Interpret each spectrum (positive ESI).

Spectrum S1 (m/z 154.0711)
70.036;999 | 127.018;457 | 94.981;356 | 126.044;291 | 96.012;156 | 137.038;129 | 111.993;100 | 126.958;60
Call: Ion formula probably C5H8N5O+. A better scan would help confirm this. Eluted at 1.3 min.

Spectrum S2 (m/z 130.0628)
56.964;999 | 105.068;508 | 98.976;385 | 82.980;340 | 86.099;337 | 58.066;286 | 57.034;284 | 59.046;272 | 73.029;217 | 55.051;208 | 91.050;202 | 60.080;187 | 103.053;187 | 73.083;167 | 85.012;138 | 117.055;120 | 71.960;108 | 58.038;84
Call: Precursor loses HCN to 103.053. Fragments with one fitting formula: 73.029 C3H5O2+, 58.066 C3H8N+, 57.034 C3H5O+. Formula: undetermined. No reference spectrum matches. Eluted at 1.4 min.

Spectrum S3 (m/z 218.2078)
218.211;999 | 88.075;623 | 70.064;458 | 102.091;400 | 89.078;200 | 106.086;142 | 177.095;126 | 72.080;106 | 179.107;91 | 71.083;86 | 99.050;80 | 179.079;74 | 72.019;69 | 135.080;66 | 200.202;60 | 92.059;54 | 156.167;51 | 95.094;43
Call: Formula: undetermined. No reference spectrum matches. Eluted at 1.4 min.

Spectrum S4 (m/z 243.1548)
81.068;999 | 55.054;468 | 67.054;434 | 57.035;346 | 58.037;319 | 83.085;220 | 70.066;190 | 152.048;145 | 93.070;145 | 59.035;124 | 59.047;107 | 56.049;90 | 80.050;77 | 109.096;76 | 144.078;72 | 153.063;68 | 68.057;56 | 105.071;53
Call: Fragments with one fitting formula: 93.070 C7H9+, 80.050 C5H6N+, 70.066 C4H8N+, 67.054 C5H7+, 57.035 C3H5O+, 55.054 C4H7+. Formula: undetermined. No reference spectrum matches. Eluted at 1.5 min.

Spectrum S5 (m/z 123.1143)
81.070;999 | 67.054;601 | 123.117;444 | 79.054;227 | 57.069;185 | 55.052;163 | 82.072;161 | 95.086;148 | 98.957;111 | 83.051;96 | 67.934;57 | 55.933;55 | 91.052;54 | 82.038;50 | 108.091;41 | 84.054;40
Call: Precursor loses C5H8 to 55.052. Fragments with one fitting formula: 57.069 C4H9+, 55.052 C4H7+. Formula: undetermined. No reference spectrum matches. Eluted at 1.5 min.

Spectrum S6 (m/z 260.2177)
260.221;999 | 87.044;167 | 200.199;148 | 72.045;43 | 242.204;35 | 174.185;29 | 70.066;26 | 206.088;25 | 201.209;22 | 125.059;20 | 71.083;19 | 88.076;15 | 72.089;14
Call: Precursor loses C2H4O2 to 200.199. Fragments with one fitting formula: 70.066 C4H8N+. Formula: undetermined. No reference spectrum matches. Eluted at 1.5 min.

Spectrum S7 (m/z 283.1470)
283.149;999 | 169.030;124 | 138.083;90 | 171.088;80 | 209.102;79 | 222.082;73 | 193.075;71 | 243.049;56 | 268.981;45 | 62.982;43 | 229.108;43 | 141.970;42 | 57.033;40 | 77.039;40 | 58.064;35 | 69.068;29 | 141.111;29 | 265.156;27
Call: Fragments with one fitting formula: 77.039 C6H5+, 58.064 C3H8N+, 57.033 C3H5O+. Formula: undetermined. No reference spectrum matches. Eluted at 1.6 min.

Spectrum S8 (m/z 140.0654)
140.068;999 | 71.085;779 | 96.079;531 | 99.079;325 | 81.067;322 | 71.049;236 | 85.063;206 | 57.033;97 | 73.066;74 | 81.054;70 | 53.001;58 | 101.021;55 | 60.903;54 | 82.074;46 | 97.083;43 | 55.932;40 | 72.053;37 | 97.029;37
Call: Formula: undetermined. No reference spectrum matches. Eluted at 1.6 min.

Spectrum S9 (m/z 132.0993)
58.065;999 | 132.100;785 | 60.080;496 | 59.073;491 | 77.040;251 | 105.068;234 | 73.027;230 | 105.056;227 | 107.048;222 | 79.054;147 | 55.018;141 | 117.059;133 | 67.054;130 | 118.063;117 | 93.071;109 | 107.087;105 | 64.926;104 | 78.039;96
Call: C6H14NO2+; most likely C6H13NO2 as [M+H]+. No structure assigned. Eluted at 1.6 min.
Assigned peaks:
55.018 = C3H3O+
58.065 = C3H8N+
60.080 = C3H10N+
67.054 = C5H7+
73.027 = C3H5O2+
79.054 = C6H7+
132.100 = C6H14NO2+ precursor
Possible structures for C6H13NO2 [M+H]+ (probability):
Alanine betaine, CC(C(=O)[O-])[N+](C)(C)C (10%)
none of these (90%)

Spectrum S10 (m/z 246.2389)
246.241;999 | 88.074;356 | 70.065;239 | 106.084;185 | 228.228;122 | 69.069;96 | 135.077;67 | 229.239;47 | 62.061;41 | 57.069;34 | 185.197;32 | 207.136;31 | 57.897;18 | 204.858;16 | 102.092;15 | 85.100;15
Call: Precursor loses H2O to 228.228. Formula: undetermined. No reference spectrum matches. Eluted at 1.7 min.

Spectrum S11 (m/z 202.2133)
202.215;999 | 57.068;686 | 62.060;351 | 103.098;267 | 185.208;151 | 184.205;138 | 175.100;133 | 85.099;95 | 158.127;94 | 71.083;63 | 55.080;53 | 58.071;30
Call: Fragments with one fitting formula: 57.068 C4H9+. Formula: undetermined. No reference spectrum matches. Eluted at 1.7 min.

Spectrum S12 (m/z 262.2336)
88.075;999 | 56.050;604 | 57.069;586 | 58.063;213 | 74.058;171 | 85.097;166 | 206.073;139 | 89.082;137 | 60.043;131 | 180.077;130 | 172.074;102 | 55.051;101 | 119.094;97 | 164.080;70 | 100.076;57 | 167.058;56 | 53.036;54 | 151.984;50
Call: Fragments with one fitting formula: 74.058 C3H8NO+, 60.043 C2H6NO+, 57.069 C4H9+, 56.050 C3H6N+. Formula: undetermined. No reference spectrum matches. Eluted at 1.7 min.

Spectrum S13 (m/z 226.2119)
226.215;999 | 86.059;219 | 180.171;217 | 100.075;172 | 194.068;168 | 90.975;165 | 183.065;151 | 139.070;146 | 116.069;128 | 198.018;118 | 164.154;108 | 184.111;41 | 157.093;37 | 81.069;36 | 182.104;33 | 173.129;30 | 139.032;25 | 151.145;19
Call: Precursor loses C2H6O to 180.171. Formula: undetermined. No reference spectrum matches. Eluted at 1.8 min.

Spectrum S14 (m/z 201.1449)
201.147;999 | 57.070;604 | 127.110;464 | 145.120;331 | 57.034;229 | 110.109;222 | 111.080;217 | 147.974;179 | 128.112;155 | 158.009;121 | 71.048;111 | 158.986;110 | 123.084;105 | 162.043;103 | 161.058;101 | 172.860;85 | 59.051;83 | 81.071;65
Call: Formula: undetermined. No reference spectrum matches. Eluted at 1.8 min.

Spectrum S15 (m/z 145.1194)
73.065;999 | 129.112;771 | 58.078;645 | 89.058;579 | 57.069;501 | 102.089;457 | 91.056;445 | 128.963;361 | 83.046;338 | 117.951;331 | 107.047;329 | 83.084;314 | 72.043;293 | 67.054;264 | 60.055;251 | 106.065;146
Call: Possibly a dimer of the ion at 73.065. Precursor loses C4H8 to 89.058. Fragments with one fitting formula: 89.058 C4H9O2+, 83.084 C6H11+, 72.043 C3H6NO+. Formula: undetermined. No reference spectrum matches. Eluted at 1.8 min.

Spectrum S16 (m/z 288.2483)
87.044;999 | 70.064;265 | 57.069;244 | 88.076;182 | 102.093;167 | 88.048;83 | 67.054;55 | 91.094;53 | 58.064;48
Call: Fragments with one fitting formula: 88.076 C4H10NO+, 87.044 C4H7O2+, 70.064 C4H8N+, 57.069 C4H9+. Formula: undetermined. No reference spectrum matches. Eluted at 1.8 min.

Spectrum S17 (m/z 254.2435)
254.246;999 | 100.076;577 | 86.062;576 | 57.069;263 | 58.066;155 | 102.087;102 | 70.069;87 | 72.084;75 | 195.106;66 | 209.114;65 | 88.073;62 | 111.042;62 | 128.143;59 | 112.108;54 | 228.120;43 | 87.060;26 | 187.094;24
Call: Formula: undetermined. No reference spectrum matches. Eluted at 2.0 min.

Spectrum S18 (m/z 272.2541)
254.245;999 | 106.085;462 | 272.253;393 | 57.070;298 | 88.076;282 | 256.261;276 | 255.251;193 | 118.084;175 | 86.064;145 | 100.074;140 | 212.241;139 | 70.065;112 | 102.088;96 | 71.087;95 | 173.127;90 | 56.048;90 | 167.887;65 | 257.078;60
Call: Precursor loses H2O to 254.245. Fragments with one fitting formula: 70.065 C4H8N+, 57.070 C4H9+, 56.048 C3H6N+. Formula: undetermined. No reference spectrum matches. Eluted at 2.0 min.

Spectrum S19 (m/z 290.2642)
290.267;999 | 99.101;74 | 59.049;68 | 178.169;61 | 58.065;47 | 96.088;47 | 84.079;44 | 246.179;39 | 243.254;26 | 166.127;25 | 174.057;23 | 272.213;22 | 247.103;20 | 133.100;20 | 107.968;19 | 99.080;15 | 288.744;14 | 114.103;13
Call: Fragments with one fitting formula: 84.079 C5H10N+, 59.049 C3H7O+, 58.065 C3H8N+. Formula: undetermined. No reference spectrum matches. Eluted at 2.1 min.

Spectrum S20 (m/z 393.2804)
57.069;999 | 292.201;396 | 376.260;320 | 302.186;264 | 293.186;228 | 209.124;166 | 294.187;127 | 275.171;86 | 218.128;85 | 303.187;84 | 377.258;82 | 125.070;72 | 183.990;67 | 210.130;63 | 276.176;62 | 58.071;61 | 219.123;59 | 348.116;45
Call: Tentatively CC(C)(C)C(=O)Nc1cc(NC(=O)C(C)(C)C)cc(NC(=O)C(C)(C)C)c1 (C21H33N3O3, [M+NH4]+). Eluted at 2.1 min.
Assigned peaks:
57.069 = C4H9+
125.070 = C6H9N2O+
218.128 = C12H16N3O+
219.123 = C11H15N4O+
292.201 = C16H26N3O2+
293.186 = C16H25N2O3+
376.260 = C21H34N3O3+
Possible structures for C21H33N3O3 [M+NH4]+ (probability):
CC(C)(C)C(=O)Nc1cc(NC(=O)C(C)(C)C)cc(NC(=O)C(C)(C)C)c1 (69%)
CC(C)(C)C(=O)Nc1cccc(NC(=O)C(C)(C)C)c1NC(=O)C(C)(C)C (4%)
none of these (27%)

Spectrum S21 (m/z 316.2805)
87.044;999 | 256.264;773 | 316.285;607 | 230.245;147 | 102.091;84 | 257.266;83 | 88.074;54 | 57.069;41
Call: [M+H]+ of C18H37NO3; a weak lead is 2-[dodecyl(2-hydroxyethyl)amino]ethyl acetate, CCCCCCCCCCCCN(CCO)CCOC(C)=O or something close to it. Eluted at 2.1 min.
Assigned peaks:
57.069 = C4H9+
87.044 = C4H7O2+
88.074 = C4H10NO+
102.091 = C5H12NO+
230.245 = C14H32NO+
256.264 = C16H34NO+
316.285 = C18H38NO3+ precursor
Possible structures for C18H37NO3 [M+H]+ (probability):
2-[dodecyl(2-hydroxyethyl)amino]ethyl acetate, CCCCCCCCCCCCN(CCO)CCOC(C)=O (59%)
none of these (41%)

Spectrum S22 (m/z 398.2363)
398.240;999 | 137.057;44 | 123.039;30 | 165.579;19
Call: C21H33N3NaO3+; most likely C21H33N3O3 as [M+Na]+. No structure assigned. This ion alone may not settle the call. Eluted at 2.1 min.
Assigned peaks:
137.057 = C6H10NaO2+
398.240 = C21H33N3NaO3+ precursor

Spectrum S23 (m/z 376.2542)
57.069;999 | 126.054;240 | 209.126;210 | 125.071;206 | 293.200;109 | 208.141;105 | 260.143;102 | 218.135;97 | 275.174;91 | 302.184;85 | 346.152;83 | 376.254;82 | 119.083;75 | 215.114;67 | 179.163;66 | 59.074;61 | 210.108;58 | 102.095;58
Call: Tentatively CC(C)(C)C(=O)Nc1cc(NC(=O)C(C)(C)C)cc(NC(=O)C(C)(C)C)c1 (C21H33N3O3, [M+H]+). A better scan would help confirm this. Eluted at 2.2 min.
Assigned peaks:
57.069 = C4H9+
119.083 = C4H11N2O2+
125.071 = C6H9N2O+
126.054 = C6H8NO2+
209.126 = C11H17N2O2+
275.174 = C16H23N2O2+
293.200 = C20H25N2+
302.184 = C17H24N3O2+
Possible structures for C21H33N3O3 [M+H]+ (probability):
CC(C)(C)C(=O)Nc1cc(NC(=O)C(C)(C)C)cc(NC(=O)C(C)(C)C)c1 (60%)
none of these (40%)

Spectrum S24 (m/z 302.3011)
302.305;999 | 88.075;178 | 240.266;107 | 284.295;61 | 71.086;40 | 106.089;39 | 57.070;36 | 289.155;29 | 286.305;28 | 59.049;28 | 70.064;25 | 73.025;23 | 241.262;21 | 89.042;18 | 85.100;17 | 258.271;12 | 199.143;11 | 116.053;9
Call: C18H40NO2+; most likely C18H39NO2 as [M+H]+. No structure assigned. A better scan would help confirm this. Eluted at 2.3 min.
Assigned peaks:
57.070 = C4H9+
59.049 = C3H7O+
70.064 = C4H8N+
71.086 = C5H11+
85.100 = C6H13+
88.075 = C4H10NO+
240.266 = C16H34N+
284.295 = C18H38NO+
302.305 = C18H40NO2+ precursor
Possible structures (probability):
2,2'-(Tetradecylimino)diethanol, CCCCCCCCCCCCCCN(CCO)CCO as [M+H]+ (29%)
stearic acid, CCCCCCCCCCCCCCCCCC(=O)O as [M+NH4]+ (27%)
none of these (44%)

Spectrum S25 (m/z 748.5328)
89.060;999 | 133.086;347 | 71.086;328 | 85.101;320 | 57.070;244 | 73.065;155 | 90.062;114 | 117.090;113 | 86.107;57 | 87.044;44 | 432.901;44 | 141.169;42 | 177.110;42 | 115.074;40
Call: [M+NH4]+ of C36H74O14; a weak lead is CCCCCCCCCCOCCOCCOCCOCCOCCOCCOCCOCCOCCOCCOCCOCCOCCO or something close to it. Likely class: Organooxygen compounds. Eluted at 2.3 min.
Assigned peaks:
57.070 = C4H9+
71.086 = C5H11+
73.065 = C4H9O+
85.101 = C6H13+
87.044 = C4H7O2+
89.060 = C4H9O2+
115.074 = C6H11O2+
117.090 = C6H13O2+
133.086 = C6H13O3+
177.110 = C8H17O4+
Possible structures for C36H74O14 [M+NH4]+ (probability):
CCCCCCCCCCOCCOCCOCCOCCOCCOCCOCCOCCOCCOCCOCCOCCOCCO (58%)
none of these (42%)

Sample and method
Source: Antarctic bacteria
Acquired on: Agilent QTOF
This injection: treatment: sodium nitroprusside (SNP)
Project: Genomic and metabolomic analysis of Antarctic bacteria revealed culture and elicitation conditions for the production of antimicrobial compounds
Tags: Metabolome, Antarctic, Bacteria
Accession: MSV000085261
